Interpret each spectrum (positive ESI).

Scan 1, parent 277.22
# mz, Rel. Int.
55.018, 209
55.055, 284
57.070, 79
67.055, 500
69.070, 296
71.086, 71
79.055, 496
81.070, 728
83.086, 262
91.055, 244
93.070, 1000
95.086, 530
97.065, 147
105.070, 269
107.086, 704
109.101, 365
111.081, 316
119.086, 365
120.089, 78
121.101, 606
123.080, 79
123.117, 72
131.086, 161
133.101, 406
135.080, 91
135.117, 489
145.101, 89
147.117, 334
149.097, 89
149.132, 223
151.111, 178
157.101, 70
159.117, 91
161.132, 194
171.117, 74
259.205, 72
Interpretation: By mass alone: 71.086 C5H11+, 69.070 C5H9+, 67.055 C5H7+, 57.070 C4H9+, 55.055 C4H7+, 55.018 C3H3O+. tR 238 s.

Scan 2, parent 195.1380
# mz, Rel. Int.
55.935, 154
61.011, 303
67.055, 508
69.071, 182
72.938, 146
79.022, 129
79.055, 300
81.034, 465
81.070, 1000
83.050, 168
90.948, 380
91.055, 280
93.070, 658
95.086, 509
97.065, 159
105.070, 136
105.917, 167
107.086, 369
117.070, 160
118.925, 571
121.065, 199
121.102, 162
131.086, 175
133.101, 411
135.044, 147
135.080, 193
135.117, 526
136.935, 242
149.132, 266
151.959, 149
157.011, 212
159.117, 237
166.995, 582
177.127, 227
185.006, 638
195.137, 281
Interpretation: By mass alone: 149.132 C11H17+, 135.117 C10H15+, 135.080 C9H11O+, 133.101 C10H13+, 121.102 C9H13+, 121.065 C8H9O+, 107.086 C8H11+, 105.070 C8H9+, 97.065 C6H9O+, 95.086 C7H11+, 93.070 C7H9+, 91.055 C7H7+, 83.050 C5H7O+, 81.070 C6H9+, 81.034 C5H5O+, 79.055 C6H7+, 69.071 C5H9+, 67.055 C5H7+. Commonly read as 91.055 (benzyl or tropylium), though other structures fit. tR 238 s.

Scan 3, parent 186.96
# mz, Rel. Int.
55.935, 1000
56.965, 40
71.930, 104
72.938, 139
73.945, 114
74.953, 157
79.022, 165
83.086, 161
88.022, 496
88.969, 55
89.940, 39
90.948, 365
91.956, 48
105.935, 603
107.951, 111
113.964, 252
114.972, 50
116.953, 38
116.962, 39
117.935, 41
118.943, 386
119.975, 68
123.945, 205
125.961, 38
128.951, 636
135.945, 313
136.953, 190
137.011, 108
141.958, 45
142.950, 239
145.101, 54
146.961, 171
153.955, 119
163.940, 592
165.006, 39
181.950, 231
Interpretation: Likely inorganic or metal-containing ion. Estimated probability 0.80. tR 239 s.

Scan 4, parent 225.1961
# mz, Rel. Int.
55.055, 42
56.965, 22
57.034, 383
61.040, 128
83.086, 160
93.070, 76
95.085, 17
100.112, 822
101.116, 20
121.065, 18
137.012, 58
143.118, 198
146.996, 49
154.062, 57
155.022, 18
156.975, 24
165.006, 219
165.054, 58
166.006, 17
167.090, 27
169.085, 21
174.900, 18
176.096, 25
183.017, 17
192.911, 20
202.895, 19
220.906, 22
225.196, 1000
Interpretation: By mass alone: 143.118 C7H15N2O+, 100.112 C6H14N+, 93.070 C7H9+, 83.086 C6H11+, 57.034 C3H5O+, 55.055 C4H7+. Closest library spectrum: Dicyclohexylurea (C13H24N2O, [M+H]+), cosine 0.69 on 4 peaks; too weak to name it. tR 239 s.

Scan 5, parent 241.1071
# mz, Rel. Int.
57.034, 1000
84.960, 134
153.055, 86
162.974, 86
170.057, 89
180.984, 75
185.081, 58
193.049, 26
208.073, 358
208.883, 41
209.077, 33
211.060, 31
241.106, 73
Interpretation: By mass alone: 153.055 C8H9O3+, 57.034 C3H5O+. tR 240 s.

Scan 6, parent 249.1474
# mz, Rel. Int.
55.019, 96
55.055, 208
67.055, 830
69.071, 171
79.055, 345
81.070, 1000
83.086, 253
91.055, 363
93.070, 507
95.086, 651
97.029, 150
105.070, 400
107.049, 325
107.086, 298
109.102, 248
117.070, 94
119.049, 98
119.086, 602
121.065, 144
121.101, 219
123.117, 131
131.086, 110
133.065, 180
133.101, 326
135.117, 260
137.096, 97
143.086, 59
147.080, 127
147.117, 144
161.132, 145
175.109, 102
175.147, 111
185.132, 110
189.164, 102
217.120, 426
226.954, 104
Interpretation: By mass alone: 147.117 C11H15+, 143.086 C11H11+, 137.096 C9H13O+, 135.117 C10H15+, 133.101 C10H13+, 131.086 C10H11+, 123.117 C9H15+, 121.101 C9H13+, 121.065 C8H9O+, 119.086 C9H11+, 117.070 C9H9+, 109.102 C8H13+, 107.086 C8H11+, 107.049 C7H7O+, 105.070 C8H9+, 97.029 C5H5O2+, 95.086 C7H11+, 93.070 C7H9+, 91.055 C7H7+, 83.086 C6H11+, 81.070 C6H9+, 79.055 C6H7+, 69.071 C5H9+, 67.055 C5H7+, 55.019 C3H3O+. Commonly read as 91.055 (benzyl or tropylium), though other structures fit. tR 241 s.

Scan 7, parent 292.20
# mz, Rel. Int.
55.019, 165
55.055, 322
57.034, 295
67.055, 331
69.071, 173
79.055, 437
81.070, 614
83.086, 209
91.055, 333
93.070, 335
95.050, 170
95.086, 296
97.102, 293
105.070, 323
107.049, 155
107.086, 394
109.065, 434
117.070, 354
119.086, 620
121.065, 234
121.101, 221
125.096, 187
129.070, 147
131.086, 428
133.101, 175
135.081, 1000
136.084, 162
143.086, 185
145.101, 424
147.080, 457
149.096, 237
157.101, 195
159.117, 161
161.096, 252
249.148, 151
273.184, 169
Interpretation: Best ion formula, uncertain: C18H27O3+. What was isolated is the M+1 isotope of that ion. Estimated probability 0.71. tR 241 s.

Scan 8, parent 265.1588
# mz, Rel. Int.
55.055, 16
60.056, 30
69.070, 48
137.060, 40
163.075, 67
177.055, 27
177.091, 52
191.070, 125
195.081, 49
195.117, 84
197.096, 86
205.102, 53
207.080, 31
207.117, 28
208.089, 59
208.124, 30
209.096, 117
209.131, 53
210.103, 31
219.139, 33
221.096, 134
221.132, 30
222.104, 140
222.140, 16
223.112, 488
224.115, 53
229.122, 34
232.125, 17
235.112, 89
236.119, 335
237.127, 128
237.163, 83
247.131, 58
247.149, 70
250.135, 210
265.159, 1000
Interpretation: By mass alone: 69.070 C5H9+. tR 243 s.

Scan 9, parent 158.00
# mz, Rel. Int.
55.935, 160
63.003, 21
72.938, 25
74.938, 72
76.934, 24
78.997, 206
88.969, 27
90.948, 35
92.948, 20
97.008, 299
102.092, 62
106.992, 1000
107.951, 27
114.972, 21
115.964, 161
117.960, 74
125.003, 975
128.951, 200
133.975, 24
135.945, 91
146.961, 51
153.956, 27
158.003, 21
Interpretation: Likely inorganic or metal-containing ion. A better scan would help confirm this. Estimated probability 0.78. tR 244 s.

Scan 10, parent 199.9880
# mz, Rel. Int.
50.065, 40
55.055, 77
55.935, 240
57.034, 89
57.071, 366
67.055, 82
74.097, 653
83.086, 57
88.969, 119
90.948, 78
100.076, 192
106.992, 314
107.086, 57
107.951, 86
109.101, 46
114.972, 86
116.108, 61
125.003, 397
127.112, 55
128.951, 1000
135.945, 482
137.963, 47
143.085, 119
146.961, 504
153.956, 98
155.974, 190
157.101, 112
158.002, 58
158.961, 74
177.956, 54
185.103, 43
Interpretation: Likely iron adduct ion: FeC5H8N2O3+. Estimated probability 0.96. tR 244 s.

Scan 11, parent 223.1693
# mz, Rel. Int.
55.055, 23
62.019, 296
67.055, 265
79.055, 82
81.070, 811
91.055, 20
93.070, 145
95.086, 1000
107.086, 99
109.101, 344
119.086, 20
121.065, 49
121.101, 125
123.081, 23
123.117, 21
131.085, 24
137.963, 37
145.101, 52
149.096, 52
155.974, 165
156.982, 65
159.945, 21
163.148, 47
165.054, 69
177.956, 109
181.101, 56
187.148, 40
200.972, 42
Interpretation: By mass alone: 121.101 C9H13+, 109.101 C8H13+, 107.086 C8H11+, 95.086 C7H11+, 93.070 C7H9+, 81.070 C6H9+, 79.055 C6H7+, 67.055 C5H7+. tR 246 s.

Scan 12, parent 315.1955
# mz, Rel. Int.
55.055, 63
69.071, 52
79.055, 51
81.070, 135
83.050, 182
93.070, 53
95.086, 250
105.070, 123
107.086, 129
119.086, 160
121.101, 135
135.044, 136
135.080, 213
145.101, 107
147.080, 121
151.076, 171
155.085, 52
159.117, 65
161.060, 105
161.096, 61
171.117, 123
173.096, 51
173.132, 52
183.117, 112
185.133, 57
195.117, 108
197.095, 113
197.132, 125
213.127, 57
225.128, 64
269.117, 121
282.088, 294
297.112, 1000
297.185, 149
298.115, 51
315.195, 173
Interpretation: By mass alone: 171.117 C13H15+, 161.096 C11H13O+, 159.117 C12H15+, 145.101 C11H13+, 121.101 C9H13+, 119.086 C9H11+, 107.086 C8H11+, 105.070 C8H9+, 95.086 C7H11+, 93.070 C7H9+, 83.050 C5H7O+, 81.070 C6H9+, 79.055 C6H7+, 69.071 C5H9+. tR 246 s.

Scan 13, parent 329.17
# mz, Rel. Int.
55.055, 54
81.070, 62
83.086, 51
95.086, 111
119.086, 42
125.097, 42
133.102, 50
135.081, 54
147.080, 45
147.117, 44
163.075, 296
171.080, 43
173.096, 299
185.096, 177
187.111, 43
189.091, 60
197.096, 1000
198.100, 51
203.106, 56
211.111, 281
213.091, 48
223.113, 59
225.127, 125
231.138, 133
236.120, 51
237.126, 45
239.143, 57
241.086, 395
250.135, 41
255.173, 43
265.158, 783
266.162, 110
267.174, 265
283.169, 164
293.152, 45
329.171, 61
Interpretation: By mass alone: 135.081 C9H11O+, 133.102 C10H13+, 95.086 C7H11+, 83.086 C6H11+, 81.070 C6H9+, 55.055 C4H7+. tR 247 s.

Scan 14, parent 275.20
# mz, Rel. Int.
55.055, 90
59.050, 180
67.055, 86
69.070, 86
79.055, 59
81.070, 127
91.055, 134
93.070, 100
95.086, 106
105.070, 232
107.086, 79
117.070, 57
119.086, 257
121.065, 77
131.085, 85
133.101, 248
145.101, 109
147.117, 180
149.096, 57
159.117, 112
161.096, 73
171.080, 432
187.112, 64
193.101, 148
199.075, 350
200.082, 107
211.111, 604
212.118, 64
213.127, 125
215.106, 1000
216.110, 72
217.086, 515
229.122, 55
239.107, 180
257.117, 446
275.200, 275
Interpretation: By mass alone: 147.117 C11H15+, 133.101 C10H13+, 131.085 C10H11+, 121.065 C8H9O+, 119.086 C9H11+, 117.070 C9H9+, 107.086 C8H11+, 105.070 C8H9+, 95.086 C7H11+, 93.070 C7H9+, 91.055 C7H7+, 81.070 C6H9+, 79.055 C6H7+, 69.070 C5H9+, 67.055 C5H7+, 59.050 C3H7O+, 55.055 C4H7+. tR 247 s.

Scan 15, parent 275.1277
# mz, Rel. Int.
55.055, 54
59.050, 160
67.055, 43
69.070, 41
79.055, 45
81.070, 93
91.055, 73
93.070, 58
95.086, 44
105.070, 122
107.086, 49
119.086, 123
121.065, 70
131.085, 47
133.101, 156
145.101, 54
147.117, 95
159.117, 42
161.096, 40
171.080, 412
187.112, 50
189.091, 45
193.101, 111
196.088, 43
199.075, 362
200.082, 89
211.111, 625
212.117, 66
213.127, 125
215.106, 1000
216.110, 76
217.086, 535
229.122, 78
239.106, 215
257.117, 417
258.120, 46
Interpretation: Likely calcium adduct ion: CaC13H24O2Na+. Estimated probability 0.61. tR 247 s.

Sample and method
Organism or sample type: Euphorbiaceae
Acquired on: Q-Exactive Plus
Preparation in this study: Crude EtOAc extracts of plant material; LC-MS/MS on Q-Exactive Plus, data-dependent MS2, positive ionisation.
Setting: New Caledonia
Material: plant crude extract
Extract: ethyl acetate
Method: Q-Exactive Plus, ddMS2, positive mode
Project: New Caledonian Euphorbiaceae part2
